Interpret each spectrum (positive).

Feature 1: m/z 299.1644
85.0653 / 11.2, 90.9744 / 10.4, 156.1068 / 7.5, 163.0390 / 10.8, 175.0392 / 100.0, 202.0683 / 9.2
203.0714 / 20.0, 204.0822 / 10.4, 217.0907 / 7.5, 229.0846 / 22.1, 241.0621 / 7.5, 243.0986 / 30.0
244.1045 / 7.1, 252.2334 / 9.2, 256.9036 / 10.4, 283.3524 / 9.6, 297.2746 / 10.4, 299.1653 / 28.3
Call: Likely formula C19H22O3 ([M+H]+, ion C19H23O3+). Confidence 0.80. It comes off at 6.9 min.
Candidates for C19H22O3 [M+H]+, with the chance of each: 8-geranylumbelliferone, CC(C)=CCCC(C)=CCc1c(O)ccc2ccc(=O)oc12: 0.05; 3-(3,7-dimethylocta-1,6-dien-3-yl)-4-hydroxychromen-2-one, C=CC(C)(CCC=C(C)C)c1c(O)c2ccccc2oc1=O: 0.04; CC(C)=CCCC1(C)CCc2cc3ccc(=O)oc3cc2O1: 0.03; ostruthin, CC(C)=CCCC(C)=CCc1cc2ccc(=O)oc2cc1O: 0.03; something else: 0.85
Peaks: 299.1653 precursor; 203.0714 C12H11O3+ (loss of C7H12); 175.0392 C10H7O3+; 163.0390 C9H7O3+; 85.0653 C5H9O+

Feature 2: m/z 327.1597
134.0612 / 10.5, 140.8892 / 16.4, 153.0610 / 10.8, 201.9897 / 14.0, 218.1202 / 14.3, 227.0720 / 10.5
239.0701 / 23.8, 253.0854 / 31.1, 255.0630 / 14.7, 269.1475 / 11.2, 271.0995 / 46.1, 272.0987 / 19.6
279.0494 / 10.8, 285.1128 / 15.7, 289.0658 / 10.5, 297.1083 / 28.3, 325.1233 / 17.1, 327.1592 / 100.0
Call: Likely formula C20H22O4 ([M+H]+, ion C20H23O4+). Much of the strong signal is not assigned to this ion. It comes off at 7.0 min.

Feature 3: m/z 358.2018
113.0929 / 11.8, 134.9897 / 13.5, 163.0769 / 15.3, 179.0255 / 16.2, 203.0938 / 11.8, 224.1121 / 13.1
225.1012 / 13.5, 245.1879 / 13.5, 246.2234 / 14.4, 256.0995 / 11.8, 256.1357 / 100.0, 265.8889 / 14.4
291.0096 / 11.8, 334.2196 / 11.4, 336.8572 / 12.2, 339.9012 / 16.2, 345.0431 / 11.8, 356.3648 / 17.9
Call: Best ion formula, uncertain: C21H28NO4+. Much of the strong signal is not assigned to this ion. It comes off at 7.5 min.

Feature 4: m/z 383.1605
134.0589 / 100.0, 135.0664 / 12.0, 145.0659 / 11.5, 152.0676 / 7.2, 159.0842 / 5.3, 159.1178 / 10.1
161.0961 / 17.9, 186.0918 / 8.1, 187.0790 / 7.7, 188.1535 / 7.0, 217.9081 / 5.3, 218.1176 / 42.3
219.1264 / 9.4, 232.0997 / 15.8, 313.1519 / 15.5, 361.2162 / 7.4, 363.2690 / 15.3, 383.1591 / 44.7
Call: Best ion formula, uncertain: C21H23N2O5+. This scan alone may not settle the call. It comes off at 7.3 min.

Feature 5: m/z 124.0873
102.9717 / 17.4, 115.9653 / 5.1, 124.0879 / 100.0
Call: Best ion formula, uncertain: C6H10N3+. This scan alone may not settle the call. It comes off at 7.2 min.

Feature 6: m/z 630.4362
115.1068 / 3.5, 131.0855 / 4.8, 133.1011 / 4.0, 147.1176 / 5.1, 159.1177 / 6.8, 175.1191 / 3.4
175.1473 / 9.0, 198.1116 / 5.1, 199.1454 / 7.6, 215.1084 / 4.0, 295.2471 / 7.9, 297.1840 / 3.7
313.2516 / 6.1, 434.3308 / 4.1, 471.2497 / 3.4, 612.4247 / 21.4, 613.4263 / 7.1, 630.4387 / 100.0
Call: Best ion formula, uncertain: C37H60NO7+. This scan alone may not settle the call. It comes off at 7.3 min.

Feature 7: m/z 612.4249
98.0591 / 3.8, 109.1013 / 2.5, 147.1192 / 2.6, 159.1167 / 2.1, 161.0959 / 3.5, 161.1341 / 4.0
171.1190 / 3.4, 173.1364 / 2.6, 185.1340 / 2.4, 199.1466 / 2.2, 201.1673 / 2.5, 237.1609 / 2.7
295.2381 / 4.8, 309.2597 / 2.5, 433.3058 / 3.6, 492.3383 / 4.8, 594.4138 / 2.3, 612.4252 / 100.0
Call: Best ion formula, uncertain: C37H58NO6+. This scan alone may not settle the call. It comes off at 7.3 min.

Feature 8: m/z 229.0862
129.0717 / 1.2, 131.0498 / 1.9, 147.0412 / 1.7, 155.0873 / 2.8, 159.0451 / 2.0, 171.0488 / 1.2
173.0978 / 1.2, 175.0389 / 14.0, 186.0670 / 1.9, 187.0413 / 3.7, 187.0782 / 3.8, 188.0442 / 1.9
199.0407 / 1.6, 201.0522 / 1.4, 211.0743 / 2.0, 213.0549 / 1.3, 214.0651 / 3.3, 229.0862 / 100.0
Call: Ion formula C14H13O3+; adduct and structure open. This scan alone may not settle the call. It comes off at 7.0 min.

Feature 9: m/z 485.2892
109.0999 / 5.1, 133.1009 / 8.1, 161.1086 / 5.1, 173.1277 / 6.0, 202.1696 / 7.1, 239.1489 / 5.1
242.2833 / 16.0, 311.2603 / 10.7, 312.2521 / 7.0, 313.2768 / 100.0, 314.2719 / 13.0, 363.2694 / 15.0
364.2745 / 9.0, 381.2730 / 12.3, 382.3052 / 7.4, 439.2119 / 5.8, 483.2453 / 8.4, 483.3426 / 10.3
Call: Best ion formula, uncertain: C22H46O9P+. It comes off at 7.4 min.

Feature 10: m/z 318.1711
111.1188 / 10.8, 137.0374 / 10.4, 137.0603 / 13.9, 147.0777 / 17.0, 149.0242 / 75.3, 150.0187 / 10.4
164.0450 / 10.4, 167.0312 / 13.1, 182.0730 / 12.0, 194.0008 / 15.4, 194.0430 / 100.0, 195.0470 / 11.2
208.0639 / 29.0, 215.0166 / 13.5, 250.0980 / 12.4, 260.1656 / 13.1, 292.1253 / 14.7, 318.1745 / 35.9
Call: Ion formula C18H24NO4+; adduct and structure open. This scan alone may not settle the call. It comes off at 7.2 min.

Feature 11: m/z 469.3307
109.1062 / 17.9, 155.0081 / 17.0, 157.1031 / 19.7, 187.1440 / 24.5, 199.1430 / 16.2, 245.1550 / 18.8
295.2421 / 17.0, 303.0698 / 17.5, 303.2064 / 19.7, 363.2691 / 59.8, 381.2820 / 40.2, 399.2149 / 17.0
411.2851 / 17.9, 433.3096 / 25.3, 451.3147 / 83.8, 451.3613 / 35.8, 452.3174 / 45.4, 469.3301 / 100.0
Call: Ion formula C30H45O4+; adduct and structure open. This scan alone may not settle the call. Much of the strong signal is not assigned to this ion. It comes off at 7.3 min.

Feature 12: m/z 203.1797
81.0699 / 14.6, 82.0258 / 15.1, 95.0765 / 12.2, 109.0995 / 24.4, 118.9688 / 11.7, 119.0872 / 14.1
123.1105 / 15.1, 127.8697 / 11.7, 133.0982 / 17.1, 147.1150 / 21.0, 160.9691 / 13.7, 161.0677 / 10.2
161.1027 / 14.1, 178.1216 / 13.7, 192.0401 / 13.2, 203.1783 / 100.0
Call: Best ion formula, uncertain: C15H23+. Much of the strong signal is not assigned to this ion. It comes off at 7.5 min.

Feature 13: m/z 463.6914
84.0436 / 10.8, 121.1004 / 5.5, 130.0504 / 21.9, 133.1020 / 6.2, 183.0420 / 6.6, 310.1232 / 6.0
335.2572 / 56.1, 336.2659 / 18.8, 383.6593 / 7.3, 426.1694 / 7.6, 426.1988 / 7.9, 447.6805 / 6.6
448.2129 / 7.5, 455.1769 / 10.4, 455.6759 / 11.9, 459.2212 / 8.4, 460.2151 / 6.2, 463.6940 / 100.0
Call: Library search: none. No confident formula. Fragments with one fitting formula: 130.0504 C5H8NO3+. It comes off at 7.4 min.

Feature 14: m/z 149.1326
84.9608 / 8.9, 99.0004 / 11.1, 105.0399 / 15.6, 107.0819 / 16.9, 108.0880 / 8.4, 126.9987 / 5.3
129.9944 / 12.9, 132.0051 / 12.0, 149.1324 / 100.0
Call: Best ion formula, uncertain: C11H17+. This scan alone may not settle the call. It comes off at 7.0 min.

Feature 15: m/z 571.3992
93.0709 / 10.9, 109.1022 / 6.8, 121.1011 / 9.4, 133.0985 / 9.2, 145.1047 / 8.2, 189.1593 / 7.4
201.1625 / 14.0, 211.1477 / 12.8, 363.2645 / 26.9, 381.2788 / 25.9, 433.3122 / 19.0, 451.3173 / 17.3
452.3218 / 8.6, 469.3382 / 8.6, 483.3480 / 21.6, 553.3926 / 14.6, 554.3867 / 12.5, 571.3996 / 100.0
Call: Best ion formula, uncertain: C35H55O6+. It comes off at 7.3 min.

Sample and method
Sample origin: Citrus sinensis
Instrument: maXis 4G
Study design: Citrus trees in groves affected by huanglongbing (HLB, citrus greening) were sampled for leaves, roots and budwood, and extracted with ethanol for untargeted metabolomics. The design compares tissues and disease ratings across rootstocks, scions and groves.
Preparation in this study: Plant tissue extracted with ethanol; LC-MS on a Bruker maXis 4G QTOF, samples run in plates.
Sample: material: Leaf; strain: Valencia; genotype: rootstock: Swingle; health: Sick; hlb disease rating: 4
Project: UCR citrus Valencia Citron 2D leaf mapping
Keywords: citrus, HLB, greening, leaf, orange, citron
